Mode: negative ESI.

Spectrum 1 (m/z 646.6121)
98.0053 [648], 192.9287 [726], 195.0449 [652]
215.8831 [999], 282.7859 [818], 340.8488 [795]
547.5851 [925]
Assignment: Reads as inorganic or metal-containing ion. Confidence 0.65. RT 754 s. CE 45.

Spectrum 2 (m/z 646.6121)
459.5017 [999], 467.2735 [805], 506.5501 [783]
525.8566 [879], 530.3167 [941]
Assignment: Reads as inorganic or metal-containing ion. Confidence 0.65. RT 791 s. CE 45.

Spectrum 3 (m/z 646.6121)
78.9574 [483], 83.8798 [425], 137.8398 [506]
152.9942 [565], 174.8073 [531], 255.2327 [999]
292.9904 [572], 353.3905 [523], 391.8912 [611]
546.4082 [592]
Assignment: Best ion formula, uncertain: C42H80NO3-. A better scan would help confirm this. Some main peaks are unassigned, so the spectrum may be mixed. RT 826 s. CE 45.

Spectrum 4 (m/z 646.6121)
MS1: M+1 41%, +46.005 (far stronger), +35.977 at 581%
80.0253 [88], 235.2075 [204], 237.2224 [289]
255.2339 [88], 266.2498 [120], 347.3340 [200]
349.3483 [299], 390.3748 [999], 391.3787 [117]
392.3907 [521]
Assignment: A weak lead: Cer 42:2;O2, C42H81NO3, [M-H]-. Confidence 0.64. RT 835 s. CE 45.
Peak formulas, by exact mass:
- 235.2075: C16H27O-
- 237.2224: C16H29O-
- 266.2498: C17H32NO-
- 349.3483: C24H45O-
- 390.3748: C26H48NO-
- 392.3907: C26H50NO-

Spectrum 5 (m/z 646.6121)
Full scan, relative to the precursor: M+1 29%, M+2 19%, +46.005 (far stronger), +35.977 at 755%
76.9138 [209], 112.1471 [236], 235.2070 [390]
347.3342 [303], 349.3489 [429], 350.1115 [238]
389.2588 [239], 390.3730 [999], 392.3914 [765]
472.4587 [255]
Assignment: A weak lead: Cer 42:2;O2, C42H81NO3, [M-H]-. RT 844 s. CE 45.

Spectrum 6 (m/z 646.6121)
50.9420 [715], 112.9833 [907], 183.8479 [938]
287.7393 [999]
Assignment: Reads as inorganic or metal-containing ion. Confidence 0.65. RT 870 s. CE 45.

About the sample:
Source: Homo sapiens
Acquired on: Thermo LTQ XL
Material: lung tissue
This injection: chromatography: Reversed phase; ACQUITY UPLC BEH C18 (50 x 2.1mm,1.7um)
Project: Tissue Lipidomic Profiling for Detection of Non-Small Cell Lung Cancer
